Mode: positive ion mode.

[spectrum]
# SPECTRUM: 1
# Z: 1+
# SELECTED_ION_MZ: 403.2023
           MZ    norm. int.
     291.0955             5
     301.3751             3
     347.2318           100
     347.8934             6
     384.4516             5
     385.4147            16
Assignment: Tentative composition C23H32O4P+. This scan alone may not settle the call. Some main peaks are unassigned, so the spectrum may be mixed. Retention time: 28.0 min.

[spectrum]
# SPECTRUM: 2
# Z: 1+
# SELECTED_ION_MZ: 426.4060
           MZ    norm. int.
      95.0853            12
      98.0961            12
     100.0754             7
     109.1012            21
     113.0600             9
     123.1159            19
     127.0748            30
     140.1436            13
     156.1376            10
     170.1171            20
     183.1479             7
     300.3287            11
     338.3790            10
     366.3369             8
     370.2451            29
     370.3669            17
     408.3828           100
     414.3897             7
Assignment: Low-mass fragments fit 140.1436 C9H18N+, 113.0600 C6H9O2+, 109.1012 C8H13+, 98.0961 C6H12N+, 95.0853 C7H11+. Formula: undetermined. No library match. Retention time: 27.3 min.

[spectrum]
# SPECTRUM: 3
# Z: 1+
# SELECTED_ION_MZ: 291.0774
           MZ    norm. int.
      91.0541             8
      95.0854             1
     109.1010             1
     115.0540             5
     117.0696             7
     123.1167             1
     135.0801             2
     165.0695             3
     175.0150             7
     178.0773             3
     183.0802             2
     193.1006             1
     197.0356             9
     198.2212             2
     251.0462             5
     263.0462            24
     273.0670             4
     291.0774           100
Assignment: Reads as metal adduct ion. Retention time: 28.2 min.

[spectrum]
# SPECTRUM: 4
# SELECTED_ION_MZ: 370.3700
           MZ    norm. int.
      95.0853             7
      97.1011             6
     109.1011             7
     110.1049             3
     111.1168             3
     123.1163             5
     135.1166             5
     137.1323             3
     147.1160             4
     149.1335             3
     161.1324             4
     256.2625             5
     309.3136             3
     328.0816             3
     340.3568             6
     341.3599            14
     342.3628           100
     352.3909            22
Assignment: Low-mass fragments fit 135.1166 C10H15+, 123.1163 C9H15+, 109.1011 C8H13+, 97.1011 C7H13+, 95.0853 C7H11+. Formula: undetermined. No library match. Retention time: 27.5 min.

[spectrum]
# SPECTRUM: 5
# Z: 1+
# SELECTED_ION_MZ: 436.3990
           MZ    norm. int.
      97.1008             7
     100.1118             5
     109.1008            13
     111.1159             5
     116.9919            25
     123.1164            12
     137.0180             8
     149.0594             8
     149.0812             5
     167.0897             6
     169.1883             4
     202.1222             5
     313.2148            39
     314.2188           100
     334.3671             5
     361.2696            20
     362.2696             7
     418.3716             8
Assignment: Low-mass fragments fit 123.1164 C9H15+, 109.1008 C8H13+, 97.1008 C7H13+. Formula: undetermined. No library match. Retention time: 27.8 min.

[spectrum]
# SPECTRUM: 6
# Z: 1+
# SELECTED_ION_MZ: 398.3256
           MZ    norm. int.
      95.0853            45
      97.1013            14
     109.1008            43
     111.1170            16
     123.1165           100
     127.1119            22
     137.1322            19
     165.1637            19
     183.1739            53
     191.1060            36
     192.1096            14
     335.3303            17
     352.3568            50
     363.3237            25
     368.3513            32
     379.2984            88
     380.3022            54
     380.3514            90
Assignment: Low-mass fragments fit 165.1637 C12H21+, 137.1322 C10H17+, 123.1165 C9H15+, 111.1170 C8H15+, 109.1008 C8H13+, 97.1013 C7H13+, 95.0853 C7H11+. Formula: undetermined. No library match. Retention time: 27.8 min.

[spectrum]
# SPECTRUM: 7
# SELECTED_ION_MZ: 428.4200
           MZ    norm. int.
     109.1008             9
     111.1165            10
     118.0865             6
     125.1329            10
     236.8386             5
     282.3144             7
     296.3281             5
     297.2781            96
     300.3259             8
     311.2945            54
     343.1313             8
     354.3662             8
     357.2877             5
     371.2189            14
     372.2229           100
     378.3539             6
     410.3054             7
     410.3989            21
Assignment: Low-mass fragments fit 125.1329 C9H17+, 118.0865 C5H12NO2+, 111.1165 C8H15+, 109.1008 C8H13+. Formula: undetermined. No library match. Retention time: 27.4 min.

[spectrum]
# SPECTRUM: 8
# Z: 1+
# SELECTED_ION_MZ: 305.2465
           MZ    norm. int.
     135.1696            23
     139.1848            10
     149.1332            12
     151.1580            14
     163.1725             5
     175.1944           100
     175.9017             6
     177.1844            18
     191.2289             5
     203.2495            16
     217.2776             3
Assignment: Tentative composition C20H33O2+. Some main peaks are unassigned, so the spectrum may be mixed. Retention time: 27.7 min.

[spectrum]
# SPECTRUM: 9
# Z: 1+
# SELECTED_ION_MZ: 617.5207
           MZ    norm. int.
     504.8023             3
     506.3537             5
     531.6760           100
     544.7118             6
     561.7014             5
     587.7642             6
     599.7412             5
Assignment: Reads as inorganic or metal-containing ion. This scan alone may not settle the call. Retention time: 28.1 min.

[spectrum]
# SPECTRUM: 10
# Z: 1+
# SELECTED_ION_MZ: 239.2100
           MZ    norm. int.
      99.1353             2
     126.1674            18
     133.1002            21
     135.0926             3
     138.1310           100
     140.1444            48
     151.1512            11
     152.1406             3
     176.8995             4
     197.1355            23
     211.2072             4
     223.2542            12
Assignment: Composition C14H27N2O+; not identified further. This scan alone may not settle the call. Some main peaks are unassigned, so the spectrum may be mixed. Retention time: 28.2 min.

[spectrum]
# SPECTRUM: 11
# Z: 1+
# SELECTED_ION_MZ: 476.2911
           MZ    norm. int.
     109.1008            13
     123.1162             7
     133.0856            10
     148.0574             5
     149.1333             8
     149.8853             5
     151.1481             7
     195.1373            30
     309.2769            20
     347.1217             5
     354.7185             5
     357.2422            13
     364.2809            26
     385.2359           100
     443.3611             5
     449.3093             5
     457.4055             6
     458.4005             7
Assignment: Low-mass fragments fit 151.1481 C11H19+, 149.1333 C11H17+, 123.1162 C9H15+, 109.1008 C8H13+. Formula: undetermined. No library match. Retention time: 28.1 min.

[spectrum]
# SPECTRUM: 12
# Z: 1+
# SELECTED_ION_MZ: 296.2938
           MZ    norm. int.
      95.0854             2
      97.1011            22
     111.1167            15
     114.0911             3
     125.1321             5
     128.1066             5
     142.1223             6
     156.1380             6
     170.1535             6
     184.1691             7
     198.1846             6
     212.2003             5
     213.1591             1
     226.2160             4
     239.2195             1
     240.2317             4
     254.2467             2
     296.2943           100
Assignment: Ion C19H38NO+, likely [M+H]+ of C19H37NO; structure open. Retention time: 28.0 min.
Peaks:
- 296.2943 C19H38NO+ (precursor)
- 254.2467 C16H32NO+ (loss of C3H6)
- 240.2317 C15H30NO+ (loss of C4H8)
- 226.2160 C14H28NO+ (loss of C5H10)
- 212.2003 C13H26NO+ (loss of C6H12)
- 198.1846 C12H24NO+ (loss of C7H14)
- 184.1691 C11H22NO+
- 170.1535 C10H20NO+
- 156.1380 C9H18NO+
- 142.1223 C8H16NO+
- 128.1066 C7H14NO+
- 125.1321 C9H17+
- 114.0911 C6H12NO+
- 111.1167 C8H15+
- 97.1011 C7H13+
- 95.0854 C7H11+

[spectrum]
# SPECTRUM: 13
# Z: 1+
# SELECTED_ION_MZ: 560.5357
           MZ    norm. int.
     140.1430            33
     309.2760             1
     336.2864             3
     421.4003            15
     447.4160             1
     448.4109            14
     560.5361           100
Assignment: Candidate ion formulas, none certain: C37H70NO2+ 0.54. If C37H70NO2+: fragments: 448.4109 C29H54NO2+, 421.4003 C28H53O2+, 140.1430 C9H18N+. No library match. Retention time: 27.4 min.

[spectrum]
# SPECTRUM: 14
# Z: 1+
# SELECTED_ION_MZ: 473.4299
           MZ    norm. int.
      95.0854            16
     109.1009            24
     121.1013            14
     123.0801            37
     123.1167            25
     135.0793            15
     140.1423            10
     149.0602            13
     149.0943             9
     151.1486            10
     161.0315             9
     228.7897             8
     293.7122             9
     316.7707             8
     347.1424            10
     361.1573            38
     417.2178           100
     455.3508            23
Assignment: Low-mass fragments fit 151.1486 C11H19+, 140.1423 C9H18N+, 123.1167 C9H15+, 121.1013 C9H13+, 109.1009 C8H13+, 95.0854 C7H11+. Formula: undetermined. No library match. Retention time: 27.6 min.

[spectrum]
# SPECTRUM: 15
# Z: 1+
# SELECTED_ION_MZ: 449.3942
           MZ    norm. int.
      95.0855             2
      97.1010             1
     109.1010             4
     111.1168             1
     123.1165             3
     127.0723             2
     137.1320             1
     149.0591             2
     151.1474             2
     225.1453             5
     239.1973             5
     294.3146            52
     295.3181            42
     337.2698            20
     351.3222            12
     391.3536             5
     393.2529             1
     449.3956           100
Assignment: Low-mass fragments fit 123.1165 C9H15+, 109.1010 C8H13+. Formula: undetermined. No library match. Retention time: 27.9 min.

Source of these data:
Sample origin: Homo sapiens
Instrument: LTQ Orbitrap Velos
Preparation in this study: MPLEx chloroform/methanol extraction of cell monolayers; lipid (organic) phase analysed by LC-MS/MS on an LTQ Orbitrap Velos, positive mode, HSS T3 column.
Material: primary human airway epithelial cells
Method: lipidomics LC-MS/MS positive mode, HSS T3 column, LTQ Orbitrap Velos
Time: 12 h
Treatment: icMERS-CoV infection
Study: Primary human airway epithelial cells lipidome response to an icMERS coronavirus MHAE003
